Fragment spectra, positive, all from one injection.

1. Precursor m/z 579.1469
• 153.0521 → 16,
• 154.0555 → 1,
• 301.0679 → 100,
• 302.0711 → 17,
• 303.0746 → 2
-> Tentative formulas, best first: C26H31N2O9S2+, score 0.30. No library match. Retention 173 s.

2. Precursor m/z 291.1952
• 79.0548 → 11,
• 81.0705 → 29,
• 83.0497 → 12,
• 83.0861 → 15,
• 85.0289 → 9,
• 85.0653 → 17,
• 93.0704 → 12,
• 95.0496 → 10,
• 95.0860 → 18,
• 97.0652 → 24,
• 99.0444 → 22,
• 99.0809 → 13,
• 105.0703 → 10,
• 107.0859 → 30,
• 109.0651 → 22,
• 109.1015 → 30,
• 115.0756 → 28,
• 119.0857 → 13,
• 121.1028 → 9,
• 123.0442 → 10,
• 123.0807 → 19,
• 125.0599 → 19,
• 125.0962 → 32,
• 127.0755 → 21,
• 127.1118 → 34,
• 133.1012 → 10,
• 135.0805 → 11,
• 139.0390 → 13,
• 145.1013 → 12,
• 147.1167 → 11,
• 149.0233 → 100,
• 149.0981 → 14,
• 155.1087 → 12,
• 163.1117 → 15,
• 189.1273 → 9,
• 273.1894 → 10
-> Assigned ions: 127.1118 C8H15O+, 107.0859 C8H11+. Ion C18H27O3+, likely [M+H]+ of C18H26O3; structure open. Estimated probability 0.81. Retention 174 s.

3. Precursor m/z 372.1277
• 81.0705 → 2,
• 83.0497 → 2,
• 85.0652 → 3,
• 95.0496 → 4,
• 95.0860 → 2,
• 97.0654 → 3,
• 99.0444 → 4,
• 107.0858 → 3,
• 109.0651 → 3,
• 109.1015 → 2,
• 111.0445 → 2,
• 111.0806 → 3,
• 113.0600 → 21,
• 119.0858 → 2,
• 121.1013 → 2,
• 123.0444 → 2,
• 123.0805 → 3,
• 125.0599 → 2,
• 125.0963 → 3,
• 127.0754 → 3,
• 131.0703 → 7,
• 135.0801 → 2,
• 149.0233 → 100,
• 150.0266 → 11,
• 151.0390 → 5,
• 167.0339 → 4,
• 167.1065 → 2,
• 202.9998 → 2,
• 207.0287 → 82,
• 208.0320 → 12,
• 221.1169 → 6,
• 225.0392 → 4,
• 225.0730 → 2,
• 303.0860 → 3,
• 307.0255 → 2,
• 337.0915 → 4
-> Small ions: 131.0703 C6H11O3+, 113.0600 C6H9O2+. No confident formula. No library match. Retention 175 s.

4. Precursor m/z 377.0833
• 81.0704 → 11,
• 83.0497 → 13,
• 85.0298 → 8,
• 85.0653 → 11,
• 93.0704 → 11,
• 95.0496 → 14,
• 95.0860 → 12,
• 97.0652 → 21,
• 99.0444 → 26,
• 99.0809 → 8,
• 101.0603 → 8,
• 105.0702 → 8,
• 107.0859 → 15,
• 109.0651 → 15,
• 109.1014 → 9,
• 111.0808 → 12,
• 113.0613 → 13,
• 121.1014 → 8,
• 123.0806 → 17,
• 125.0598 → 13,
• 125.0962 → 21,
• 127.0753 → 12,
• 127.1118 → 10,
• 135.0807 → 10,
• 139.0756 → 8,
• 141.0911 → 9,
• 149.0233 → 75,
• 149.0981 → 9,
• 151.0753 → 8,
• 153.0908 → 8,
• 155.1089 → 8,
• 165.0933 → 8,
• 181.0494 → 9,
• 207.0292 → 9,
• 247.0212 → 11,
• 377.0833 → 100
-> Small ions: 125.0598 C7H9O2+, 109.0651 C7H9O+, 107.0859 C8H11+, 99.0444 C5H7O2+, 97.0652 C6H9O+, 95.0860 C7H11+, 95.0496 C6H7O+, 83.0497 C5H7O+. Tentative formulas, best first: C11H22O12P+, score 0.36; C22H17O4S+, score 0.31; C13H17N2O11+, score 0.17. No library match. Retention 176 s.

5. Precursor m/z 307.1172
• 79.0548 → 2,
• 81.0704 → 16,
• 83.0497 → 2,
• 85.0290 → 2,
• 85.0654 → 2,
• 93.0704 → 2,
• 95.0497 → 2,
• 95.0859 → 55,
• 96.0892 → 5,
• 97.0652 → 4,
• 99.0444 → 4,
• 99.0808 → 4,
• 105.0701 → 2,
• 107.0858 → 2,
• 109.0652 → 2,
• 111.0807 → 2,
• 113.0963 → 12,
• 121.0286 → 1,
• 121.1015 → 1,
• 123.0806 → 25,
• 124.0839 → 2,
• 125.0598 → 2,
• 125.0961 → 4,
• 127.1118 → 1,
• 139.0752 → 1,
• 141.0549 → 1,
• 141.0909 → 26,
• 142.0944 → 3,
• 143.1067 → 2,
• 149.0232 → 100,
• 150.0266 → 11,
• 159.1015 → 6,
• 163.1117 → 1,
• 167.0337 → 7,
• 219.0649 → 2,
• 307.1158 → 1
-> Assigned ions: 141.0909 C8H13O2+, 113.0963 C7H13O+, 95.0859 C7H11+, 81.0704 C6H9+. Ion C16H19O6+, likely [M+H]+ of C16H18O6; structure open. Class: Benzene and substituted derivatives. Estimated probability 0.82. Retention 179 s.

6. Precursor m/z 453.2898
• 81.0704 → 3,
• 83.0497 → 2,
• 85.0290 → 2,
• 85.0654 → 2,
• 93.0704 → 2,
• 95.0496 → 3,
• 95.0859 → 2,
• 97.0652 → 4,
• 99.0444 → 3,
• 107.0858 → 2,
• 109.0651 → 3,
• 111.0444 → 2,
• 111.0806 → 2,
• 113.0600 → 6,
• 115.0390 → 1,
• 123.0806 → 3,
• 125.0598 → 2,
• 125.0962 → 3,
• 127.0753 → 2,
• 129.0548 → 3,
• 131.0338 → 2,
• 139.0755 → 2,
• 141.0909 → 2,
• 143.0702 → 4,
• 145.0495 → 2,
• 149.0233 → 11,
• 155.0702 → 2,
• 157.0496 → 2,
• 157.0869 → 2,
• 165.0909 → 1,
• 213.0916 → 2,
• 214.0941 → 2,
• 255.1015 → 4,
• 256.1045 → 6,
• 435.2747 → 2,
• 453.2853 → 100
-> Small ions: 143.0702 C7H11O3+, 129.0548 C6H9O3+, 113.0600 C6H9O2+, 109.0651 C7H9O+, 99.0444 C5H7O2+, 97.0652 C6H9O+, 95.0496 C6H7O+, 81.0704 C6H9+. No confident formula. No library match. Retention 182 s.

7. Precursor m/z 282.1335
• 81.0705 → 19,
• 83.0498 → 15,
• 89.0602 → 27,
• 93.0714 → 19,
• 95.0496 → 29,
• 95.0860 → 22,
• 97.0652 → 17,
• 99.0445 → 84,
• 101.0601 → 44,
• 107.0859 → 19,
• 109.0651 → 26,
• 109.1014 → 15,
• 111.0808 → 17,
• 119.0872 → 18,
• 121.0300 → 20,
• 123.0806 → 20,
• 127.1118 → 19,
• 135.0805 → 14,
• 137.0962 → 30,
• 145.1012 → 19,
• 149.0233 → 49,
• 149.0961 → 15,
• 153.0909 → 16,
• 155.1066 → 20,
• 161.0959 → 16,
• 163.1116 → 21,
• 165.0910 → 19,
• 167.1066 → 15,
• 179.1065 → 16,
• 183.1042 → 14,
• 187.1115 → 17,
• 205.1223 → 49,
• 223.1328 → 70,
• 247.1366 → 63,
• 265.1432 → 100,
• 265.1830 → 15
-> Mass differences fit C5H7NO3 to 153.0909. Small ions: 155.1066 C9H15O2+, 137.0962 C9H13O+, 109.0651 C7H9O+, 101.0601 C5H9O2+, 99.0445 C5H7O2+, 95.0860 C7H11+, 95.0496 C6H7O+, 89.0602 C4H9O2+. Often a marker: 89.0602 (polyethylene glycol unit); isomers are possible. No confident formula. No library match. Retention 182 s.

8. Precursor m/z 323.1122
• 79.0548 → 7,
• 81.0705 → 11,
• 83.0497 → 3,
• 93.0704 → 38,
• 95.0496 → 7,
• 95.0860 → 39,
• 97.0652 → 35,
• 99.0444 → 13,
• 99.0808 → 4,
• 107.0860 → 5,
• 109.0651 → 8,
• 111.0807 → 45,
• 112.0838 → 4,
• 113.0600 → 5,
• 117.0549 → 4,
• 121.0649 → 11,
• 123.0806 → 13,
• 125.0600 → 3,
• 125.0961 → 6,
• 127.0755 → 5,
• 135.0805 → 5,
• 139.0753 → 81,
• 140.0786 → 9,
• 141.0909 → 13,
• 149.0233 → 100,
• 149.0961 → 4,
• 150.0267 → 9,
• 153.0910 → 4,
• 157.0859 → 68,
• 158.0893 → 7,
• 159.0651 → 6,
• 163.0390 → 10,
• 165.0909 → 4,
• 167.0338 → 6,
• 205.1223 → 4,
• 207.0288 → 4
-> Peaks explained: 157.0859 C8H13O3+, 139.0753 C8H11O2+, 111.0807 C7H11O+, 97.0652 C6H9O+, 95.0860 C7H11+, 93.0704 C7H9+. Ion C16H19O7+, likely [M+H]+ of C16H18O7; structure open. Estimated probability 0.85. Retention 183 s.
Candidates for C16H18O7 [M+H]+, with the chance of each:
  2-(5-carboxy-2-ethyl-4-oxopentoxy)carbonylbenzoic acid, CCC(COC(=O)c1ccccc1C(=O)O)CC(=O)CC(=O)O: 0.11
  none of these: 0.89

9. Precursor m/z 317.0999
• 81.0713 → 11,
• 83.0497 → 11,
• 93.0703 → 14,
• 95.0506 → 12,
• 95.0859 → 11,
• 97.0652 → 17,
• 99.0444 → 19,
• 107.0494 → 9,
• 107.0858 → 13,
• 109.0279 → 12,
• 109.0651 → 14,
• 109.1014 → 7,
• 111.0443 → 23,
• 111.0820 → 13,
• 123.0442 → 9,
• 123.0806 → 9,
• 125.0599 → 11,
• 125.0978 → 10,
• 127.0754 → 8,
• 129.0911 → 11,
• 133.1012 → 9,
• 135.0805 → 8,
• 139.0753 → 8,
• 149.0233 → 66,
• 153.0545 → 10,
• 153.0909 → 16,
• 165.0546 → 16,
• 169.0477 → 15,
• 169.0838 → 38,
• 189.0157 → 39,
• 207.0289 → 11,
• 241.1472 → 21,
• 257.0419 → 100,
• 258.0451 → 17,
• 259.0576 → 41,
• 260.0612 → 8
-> Small ions: 125.0599 C7H9O2+, 111.0443 C6H7O2+, 109.0651 C7H9O+, 107.0858 C8H11+, 99.0444 C5H7O2+, 97.0652 C6H9O+, 95.0859 C7H11+, 93.0703 C7H9+. Tentative formulas, best first: C15H18NaO6+, score 0.17. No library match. Retention 183 s.

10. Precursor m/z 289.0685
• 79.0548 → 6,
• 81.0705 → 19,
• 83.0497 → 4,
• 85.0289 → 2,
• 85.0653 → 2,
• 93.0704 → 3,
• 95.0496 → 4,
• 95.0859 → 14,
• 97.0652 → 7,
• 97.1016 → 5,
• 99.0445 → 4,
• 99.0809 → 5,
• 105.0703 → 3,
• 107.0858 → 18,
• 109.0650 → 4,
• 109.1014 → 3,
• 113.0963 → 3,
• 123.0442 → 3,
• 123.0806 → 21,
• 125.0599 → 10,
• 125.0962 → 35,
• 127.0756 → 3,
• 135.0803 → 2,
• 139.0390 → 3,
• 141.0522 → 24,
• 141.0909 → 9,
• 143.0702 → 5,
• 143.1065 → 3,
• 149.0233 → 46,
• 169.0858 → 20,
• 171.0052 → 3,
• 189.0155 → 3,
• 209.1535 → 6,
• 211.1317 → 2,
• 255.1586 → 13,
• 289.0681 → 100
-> Tentative composition C13H14NaO6+. Another ion of the same compound would help confirm this. Estimated probability 0.73. Retention 184 s.

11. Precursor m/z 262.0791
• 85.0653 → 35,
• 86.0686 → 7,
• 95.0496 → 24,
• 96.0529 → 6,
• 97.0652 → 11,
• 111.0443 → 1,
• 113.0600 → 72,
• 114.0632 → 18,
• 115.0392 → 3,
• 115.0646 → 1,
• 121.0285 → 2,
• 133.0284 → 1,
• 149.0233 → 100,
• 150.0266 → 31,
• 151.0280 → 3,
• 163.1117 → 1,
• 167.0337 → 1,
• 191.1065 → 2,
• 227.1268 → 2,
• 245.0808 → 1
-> Small ions: 113.0600 C6H9O2+, 97.0652 C6H9O+, 95.0496 C6H7O+, 85.0653 C5H9O+. No confident formula. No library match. Retention 184 s.

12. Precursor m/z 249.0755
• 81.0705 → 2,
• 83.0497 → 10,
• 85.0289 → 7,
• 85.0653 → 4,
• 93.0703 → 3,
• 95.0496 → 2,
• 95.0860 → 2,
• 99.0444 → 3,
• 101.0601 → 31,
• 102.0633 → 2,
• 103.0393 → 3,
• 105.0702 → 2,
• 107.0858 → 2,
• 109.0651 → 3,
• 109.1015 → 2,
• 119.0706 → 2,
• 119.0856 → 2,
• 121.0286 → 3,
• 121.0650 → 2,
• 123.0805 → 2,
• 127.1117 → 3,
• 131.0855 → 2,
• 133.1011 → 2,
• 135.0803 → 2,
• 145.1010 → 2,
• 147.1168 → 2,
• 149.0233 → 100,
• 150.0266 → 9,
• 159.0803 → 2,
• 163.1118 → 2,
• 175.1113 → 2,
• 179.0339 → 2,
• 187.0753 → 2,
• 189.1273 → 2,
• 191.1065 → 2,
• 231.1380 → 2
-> Peaks explained: 101.0601 C5H9O2+, 85.0653 C5H9O+, 85.0289 C4H5O2+, 83.0497 C5H7O+. Ion C13H13O5+, likely [M+H]+ of C13H12O5; structure open. Estimated probability 0.82. Retention 184 s.

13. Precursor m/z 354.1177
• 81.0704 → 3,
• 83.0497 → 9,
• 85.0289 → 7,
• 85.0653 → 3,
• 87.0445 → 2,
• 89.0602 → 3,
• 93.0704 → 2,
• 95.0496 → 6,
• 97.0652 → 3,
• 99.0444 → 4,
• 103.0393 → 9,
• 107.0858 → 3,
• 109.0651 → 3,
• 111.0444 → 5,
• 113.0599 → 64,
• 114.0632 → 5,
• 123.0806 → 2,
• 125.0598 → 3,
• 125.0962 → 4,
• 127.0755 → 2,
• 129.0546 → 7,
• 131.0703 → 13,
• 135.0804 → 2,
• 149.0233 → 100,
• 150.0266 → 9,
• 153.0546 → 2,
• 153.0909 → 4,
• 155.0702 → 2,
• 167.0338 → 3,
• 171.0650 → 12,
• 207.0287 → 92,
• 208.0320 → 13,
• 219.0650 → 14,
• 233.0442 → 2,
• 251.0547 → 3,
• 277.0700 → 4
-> Peaks explained: 219.0650 C12H11O4+, 207.0287 C10H7O5+, 113.0599 C6H9O2+. Tentative composition C16H20NO8+. Estimated probability 0.72. Retention 185 s.

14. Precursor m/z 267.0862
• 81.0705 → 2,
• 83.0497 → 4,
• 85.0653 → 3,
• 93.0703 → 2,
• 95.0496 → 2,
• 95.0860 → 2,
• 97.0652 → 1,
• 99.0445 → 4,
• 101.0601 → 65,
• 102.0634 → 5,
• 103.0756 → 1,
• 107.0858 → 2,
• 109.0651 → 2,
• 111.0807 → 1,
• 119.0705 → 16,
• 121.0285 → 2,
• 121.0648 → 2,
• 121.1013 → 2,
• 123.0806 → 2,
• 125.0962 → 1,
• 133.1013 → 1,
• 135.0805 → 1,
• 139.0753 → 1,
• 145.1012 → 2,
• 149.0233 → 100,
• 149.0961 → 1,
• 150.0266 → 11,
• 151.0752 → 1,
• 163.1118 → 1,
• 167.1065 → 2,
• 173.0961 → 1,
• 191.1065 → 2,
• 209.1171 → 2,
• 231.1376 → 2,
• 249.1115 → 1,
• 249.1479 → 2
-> Assigned ions: 119.0705 C5H11O3+, 101.0601 C5H9O2+. Ion C13H15O6+, likely [M+H]+ of C13H14O6; structure open. Estimated probability 0.76. Retention 185 s.
Candidates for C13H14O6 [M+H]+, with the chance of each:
  O=C(OCCO)c1ccccc1C(=O)OCC1CO1: 0.35
  none of these: 0.65

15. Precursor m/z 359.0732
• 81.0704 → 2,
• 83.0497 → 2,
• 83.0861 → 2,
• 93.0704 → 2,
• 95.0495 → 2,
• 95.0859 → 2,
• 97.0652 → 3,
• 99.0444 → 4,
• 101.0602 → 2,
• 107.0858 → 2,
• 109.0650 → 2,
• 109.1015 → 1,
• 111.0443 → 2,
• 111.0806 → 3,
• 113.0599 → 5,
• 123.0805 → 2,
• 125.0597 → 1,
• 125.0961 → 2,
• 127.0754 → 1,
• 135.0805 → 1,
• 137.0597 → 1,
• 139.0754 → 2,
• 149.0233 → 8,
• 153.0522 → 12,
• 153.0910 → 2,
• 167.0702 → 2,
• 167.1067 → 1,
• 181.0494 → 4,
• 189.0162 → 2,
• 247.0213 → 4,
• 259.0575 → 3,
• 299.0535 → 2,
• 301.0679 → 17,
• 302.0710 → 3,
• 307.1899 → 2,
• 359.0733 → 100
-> Fragment formulas: 301.0679 C14H14NaO6+, 247.0213 C10H8NaO6+, 181.0494 C9H9O4+, 153.0522 C6H10NaO3+, 113.0599 C6H9O2+, 99.0444 C5H7O2+. Tentative composition C16H16NaO8+. Estimated probability 0.83. Retention 185 s.

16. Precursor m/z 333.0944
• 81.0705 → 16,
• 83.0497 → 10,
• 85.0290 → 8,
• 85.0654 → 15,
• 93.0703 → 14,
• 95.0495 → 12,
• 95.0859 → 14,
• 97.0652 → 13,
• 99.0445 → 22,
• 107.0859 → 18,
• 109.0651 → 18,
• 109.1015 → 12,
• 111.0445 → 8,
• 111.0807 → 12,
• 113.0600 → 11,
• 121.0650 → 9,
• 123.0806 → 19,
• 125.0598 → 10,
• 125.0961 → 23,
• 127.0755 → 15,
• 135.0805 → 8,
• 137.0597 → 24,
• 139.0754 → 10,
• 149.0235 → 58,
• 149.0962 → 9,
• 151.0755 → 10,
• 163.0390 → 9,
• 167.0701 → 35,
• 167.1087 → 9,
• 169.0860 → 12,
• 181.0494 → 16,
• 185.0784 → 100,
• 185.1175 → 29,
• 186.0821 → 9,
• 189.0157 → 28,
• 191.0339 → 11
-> Small ions: 127.0755 C7H11O2+, 109.0651 C7H9O+, 107.0859 C8H11+, 99.0445 C5H7O2+, 95.0859 C7H11+, 93.0703 C7H9+, 85.0654 C5H9O+, 81.0705 C6H9+. Tentative formulas, best first: C15H18NaO7+, score 0.31. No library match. Retention 187 s.

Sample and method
Organism listed for the study: Bike
Acquired on: Q Exactive
Study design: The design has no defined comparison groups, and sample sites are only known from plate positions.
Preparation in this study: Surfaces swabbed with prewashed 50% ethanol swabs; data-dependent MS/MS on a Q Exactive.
Extract: 50% ethanol swab
Material: swab of bike, helmet or lock surface
Setting: bike and helmet surfaces
Study: Wide MS Course Human Habitat Group 1
Repository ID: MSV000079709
